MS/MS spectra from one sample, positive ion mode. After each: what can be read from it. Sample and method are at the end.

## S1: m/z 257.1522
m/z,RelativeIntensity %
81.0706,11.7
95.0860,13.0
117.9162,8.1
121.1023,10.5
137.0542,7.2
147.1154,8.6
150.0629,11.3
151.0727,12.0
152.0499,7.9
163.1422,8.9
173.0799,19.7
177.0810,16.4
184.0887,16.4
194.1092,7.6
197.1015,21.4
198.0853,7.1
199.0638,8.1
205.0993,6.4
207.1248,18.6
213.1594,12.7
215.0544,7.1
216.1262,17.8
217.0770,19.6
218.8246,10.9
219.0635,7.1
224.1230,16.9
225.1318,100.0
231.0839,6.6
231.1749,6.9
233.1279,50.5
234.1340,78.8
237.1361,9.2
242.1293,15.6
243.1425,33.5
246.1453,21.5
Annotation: By mass alone: 163.1422 C7H19N2O2+, 121.1023 C9H13+, 95.0860 C7H11+, 81.0706 C6H9+. Elutes at 6.9 min.

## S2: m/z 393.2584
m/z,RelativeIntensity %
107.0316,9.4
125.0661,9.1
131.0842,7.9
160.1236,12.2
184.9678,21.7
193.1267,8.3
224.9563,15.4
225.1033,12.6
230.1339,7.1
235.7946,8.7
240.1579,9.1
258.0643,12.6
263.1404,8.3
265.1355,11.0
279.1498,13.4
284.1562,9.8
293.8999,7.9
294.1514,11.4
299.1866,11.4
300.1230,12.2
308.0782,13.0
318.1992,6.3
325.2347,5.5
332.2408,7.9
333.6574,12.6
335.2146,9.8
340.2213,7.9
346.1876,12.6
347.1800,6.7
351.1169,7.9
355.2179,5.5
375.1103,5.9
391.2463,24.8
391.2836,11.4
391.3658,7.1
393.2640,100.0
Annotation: Ion formula probably C21H38NaO5+. This scan alone may not settle the call. Elutes at 7.1 min.

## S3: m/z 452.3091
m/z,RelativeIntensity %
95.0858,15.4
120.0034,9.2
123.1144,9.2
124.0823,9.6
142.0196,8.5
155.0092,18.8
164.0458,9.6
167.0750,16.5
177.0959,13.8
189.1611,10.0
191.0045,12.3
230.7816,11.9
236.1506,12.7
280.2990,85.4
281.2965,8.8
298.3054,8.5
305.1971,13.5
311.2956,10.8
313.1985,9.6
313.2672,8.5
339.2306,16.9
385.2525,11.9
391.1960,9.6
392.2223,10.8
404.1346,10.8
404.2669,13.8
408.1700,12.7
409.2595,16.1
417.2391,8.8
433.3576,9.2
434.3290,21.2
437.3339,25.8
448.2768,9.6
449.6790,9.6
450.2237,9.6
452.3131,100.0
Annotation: Ion formula probably C22H47NO6P+. This scan alone may not settle the call. Elutes at 8.3 min.

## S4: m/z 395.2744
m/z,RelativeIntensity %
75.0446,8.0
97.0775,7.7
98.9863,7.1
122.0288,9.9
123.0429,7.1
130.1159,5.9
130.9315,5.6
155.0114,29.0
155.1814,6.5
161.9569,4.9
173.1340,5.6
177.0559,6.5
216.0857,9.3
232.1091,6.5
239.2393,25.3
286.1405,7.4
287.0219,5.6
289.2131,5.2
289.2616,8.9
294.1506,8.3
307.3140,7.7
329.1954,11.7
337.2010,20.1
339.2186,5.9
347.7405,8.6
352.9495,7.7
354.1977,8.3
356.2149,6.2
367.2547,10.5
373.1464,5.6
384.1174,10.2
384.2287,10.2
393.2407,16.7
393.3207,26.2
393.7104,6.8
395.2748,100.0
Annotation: By mass alone: 97.0775 C5H9N2+, 75.0446 C3H7O2+. Elutes at 8.3 min.

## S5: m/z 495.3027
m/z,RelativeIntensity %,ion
95.0840,11.7,C7H11+
98.9846,29.4,H4O4P+
117.8666,13.1,
121.0998,12.8,C9H13+
130.9998,7.2,
133.1007,7.2,C10H13+
137.1335,9.4,C10H17+
147.1176,16.1,C11H15+
153.1623,8.9,C11H21+
155.0094,74.2,C3H8O5P+
167.1285,7.2,
173.0197,73.6,C3H10O6P+
180.0353,6.7,
200.1511,10.8,
205.0879,7.2,C12H13O3+
206.1657,8.9,
229.0455,43.6,C6H14O7P+
236.1456,6.9,
270.2485,10.6,
289.1743,8.9,
327.2864,22.2,C20H39O3+
339.2615,10.8,
342.3033,9.2,
361.0884,8.1,
363.1748,8.9,
432.8564,6.9,
439.2216,7.8,
455.2760,7.5,C21H44O8P+
458.2014,6.9,
463.3052,8.6,
474.3807,8.3,
492.2632,7.8,
492.2928,9.2,
492.8294,20.3,
493.3203,6.9,
495.3031,100.0,C24H48O8P+ (precursor)
Annotation: Ion formula probably C24H48O8P+. This scan alone may not settle the call. Elutes at 8.5 min.

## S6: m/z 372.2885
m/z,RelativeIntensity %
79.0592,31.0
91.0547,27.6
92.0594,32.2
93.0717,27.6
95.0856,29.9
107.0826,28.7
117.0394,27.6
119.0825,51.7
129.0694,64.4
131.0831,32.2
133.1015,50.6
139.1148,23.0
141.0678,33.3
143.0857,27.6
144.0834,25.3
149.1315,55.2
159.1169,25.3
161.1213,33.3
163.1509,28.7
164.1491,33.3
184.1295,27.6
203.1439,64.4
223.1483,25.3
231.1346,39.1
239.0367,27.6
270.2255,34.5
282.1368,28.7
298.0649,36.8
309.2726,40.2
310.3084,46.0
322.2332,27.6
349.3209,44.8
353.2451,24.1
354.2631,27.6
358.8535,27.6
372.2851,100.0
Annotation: Composition C24H38NO2+; not identified further. This scan alone may not settle the call. Much of the strong signal is not assigned to this ion. Elutes at 8.6 min.

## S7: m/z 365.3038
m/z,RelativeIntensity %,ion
84.0793,6.0,
88.1138,4.8,
114.0254,8.3,
121.0084,5.3,
123.0437,88.4,C7H7O2+
123.1141,3.5,
124.0478,11.3,
125.1376,10.8,
145.0052,4.0,
149.0140,8.0,
149.1066,4.3,
165.0902,6.8,C10H13O2+
209.1283,3.3,
217.0492,5.0,
228.1375,5.0,
260.0872,7.3,
265.0530,5.5,
275.0016,4.0,
278.1216,6.3,
278.1640,6.5,
298.9537,8.0,
309.2472,3.0,
312.2052,6.3,
318.2023,8.8,
327.1915,3.5,
337.1993,6.5,
347.2892,43.0,
348.2590,5.5,
348.2944,8.5,
349.2413,8.0,
349.2950,7.3,
363.2252,9.3,
363.2624,8.5,
363.3367,9.8,
365.3045,100.0,C23H41O3+ (precursor)
Annotation: Ion formula probably C23H41O3+. This scan alone may not settle the call. Elutes at 8.8 min.

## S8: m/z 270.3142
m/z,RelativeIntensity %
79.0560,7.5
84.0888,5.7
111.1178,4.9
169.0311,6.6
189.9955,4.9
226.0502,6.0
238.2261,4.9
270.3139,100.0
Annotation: Ion formula probably C18H40N+. This scan alone may not settle the call. Elutes at 9.1 min.

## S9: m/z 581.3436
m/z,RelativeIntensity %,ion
97.1025,4.9,C7H13+
142.9553,5.0,
145.0851,100.0,C7H13O3+
146.0908,10.1,
184.0692,5.8,
198.9621,4.6,C3H4O8P+
205.1973,5.5,
211.1716,5.8,
217.1987,5.5,
228.9772,4.0,
272.1594,4.0,
294.8032,4.7,
323.2049,6.2,C15H31O7+
333.0609,5.0,
333.2220,4.6,C17H34O4P+
337.1960,4.1,
339.2852,69.3,
340.2910,23.3,
345.1840,4.6,C17H30O5P+
351.7145,4.0,
358.9770,5.9,
391.3031,4.1,C21H43O6+
409.3399,10.5,C22H50O4P+
410.6830,4.1,
413.3769,4.4,
442.3212,6.1,
490.1766,4.3,
541.3090,6.6,C25H50O10P+
545.2523,5.5,
545.3228,29.4,C28H50O8P+
546.3220,4.1,
563.3300,4.9,C28H52O9P+
567.3113,4.6,
578.4344,8.4,
579.2751,4.4,
581.3384,4.9,C28H54O10P+ (precursor)
Annotation: Ion formula probably C28H54O10P+. Elutes at 9.5 min.

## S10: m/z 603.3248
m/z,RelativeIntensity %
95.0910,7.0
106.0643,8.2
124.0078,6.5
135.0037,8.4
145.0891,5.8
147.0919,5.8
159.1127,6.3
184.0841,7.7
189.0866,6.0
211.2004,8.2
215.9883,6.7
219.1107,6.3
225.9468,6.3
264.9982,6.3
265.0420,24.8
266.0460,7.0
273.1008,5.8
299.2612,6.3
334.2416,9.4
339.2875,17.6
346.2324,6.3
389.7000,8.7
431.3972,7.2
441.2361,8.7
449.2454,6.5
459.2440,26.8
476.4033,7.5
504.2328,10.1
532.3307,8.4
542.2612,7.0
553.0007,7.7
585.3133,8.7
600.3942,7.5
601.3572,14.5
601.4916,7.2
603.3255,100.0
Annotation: Ion formula probably C28H53NaO10P+. This ion alone may not settle the call. Elutes at 9.5 min.

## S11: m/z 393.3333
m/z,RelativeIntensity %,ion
88.1088,4.4,
114.0691,4.6,
123.0426,100.0,C7H7O2+
124.0507,3.6,
133.0974,3.4,
137.0573,12.1,
145.0952,3.5,
163.0775,2.9,
169.1002,2.7,
195.1219,2.7,
208.9952,2.8,
223.0466,2.4,
239.2420,6.0,
267.0823,3.8,
267.2094,2.7,
270.1902,2.7,
271.0223,5.9,
285.1971,3.2,
295.1826,2.9,
305.2511,3.9,
322.3479,3.1,
333.2672,3.1,
347.1521,2.9,
348.2454,2.9,
351.2270,2.7,
364.2693,2.5,
372.2491,3.1,
373.3891,3.5,
374.2432,4.0,
375.2274,2.7,
375.3232,52.9,C25H43O2+
376.2813,5.0,
376.3317,11.0,
390.8013,2.9,
391.3377,4.4,
393.3336,46.4,C25H45O3+ (precursor)
Annotation: Ion C25H45O3+, likely [M+H]+ of C25H44O3; structure open. Elutes at 9.8 min.

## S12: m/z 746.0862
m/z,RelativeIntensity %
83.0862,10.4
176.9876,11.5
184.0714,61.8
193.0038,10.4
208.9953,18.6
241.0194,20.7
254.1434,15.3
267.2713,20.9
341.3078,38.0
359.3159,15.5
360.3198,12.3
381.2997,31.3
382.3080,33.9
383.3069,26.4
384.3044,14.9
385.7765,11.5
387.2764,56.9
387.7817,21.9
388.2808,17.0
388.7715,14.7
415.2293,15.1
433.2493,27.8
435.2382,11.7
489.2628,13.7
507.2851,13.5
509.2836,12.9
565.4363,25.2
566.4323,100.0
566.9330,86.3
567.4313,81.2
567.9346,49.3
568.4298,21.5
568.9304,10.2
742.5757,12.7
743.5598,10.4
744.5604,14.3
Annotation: By mass alone: 83.0862 C6H11+. Elutes at 10.7 min.

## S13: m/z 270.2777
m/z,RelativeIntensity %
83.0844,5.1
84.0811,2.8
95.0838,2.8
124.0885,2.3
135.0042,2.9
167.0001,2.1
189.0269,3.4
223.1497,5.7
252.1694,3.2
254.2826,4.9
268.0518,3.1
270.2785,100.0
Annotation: Ion formula probably C17H36NO+. This scan alone may not settle the call. Elutes at 11.2 min.

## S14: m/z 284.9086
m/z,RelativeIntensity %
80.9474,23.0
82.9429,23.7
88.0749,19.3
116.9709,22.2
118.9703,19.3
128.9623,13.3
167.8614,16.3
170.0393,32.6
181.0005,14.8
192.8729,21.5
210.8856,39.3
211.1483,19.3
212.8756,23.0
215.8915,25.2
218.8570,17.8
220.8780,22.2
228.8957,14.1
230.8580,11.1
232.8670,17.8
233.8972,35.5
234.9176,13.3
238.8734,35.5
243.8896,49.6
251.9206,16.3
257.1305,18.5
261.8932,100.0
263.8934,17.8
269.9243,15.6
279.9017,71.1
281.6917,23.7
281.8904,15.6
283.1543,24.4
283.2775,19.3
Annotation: Reads as inorganic or metal-containing ion. This scan alone may not settle the call. Elutes at 12.0 min.

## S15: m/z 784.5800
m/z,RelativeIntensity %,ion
86.0989,2.8,
114.0539,2.0,
116.9945,2.2,
123.0911,2.0,
124.0865,7.8,
124.9981,4.0,
137.1017,2.0,
146.9847,3.0,
167.1583,2.2,
184.0721,100.0,C5H15NO4P+
185.0786,5.8,
186.0714,1.9,
206.1310,1.8,
253.1387,2.1,
268.1706,2.2,
282.2155,1.9,
291.2095,2.4,
296.0840,1.8,
302.2094,2.4,
305.2587,1.8,
363.2395,2.2,
401.0974,2.0,
419.3094,1.8,
496.3263,2.1,
577.5302,3.1,
580.1238,2.0,
599.4954,3.4,
618.4376,1.8,
620.4387,2.2,
761.8384,1.9,
780.5667,6.6,
781.1735,4.8,
781.5315,4.1,
781.5765,3.4,
782.5670,5.9,
782.8822,2.6,
Annotation: Ion C44H83NO8P+, likely [M+H]+ of C44H82NO8P; structure open. Likely class: Glycerophospholipids. Elutes at 12.5 min.

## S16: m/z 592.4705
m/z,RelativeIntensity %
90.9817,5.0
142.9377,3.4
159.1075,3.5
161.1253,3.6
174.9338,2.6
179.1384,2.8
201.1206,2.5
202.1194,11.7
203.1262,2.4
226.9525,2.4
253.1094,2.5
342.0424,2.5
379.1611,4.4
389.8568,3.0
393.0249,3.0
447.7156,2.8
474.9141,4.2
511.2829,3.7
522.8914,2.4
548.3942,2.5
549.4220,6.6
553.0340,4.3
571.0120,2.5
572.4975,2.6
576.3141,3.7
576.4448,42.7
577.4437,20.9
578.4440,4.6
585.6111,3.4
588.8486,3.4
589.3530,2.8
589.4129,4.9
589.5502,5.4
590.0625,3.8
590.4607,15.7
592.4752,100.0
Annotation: No confident match or formula. Elutes at 14.1 min.

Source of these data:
Organism or sample type: Mus musculus
Instrument: maXis
Run details: strain: C57Bl/6; material: feces; antibiotics: none; time: 2 months; extract: ethanol-water (9:1); treatment: normal chow diet; method: reverse phase C18, ESI positive, maXis Impact HD
Data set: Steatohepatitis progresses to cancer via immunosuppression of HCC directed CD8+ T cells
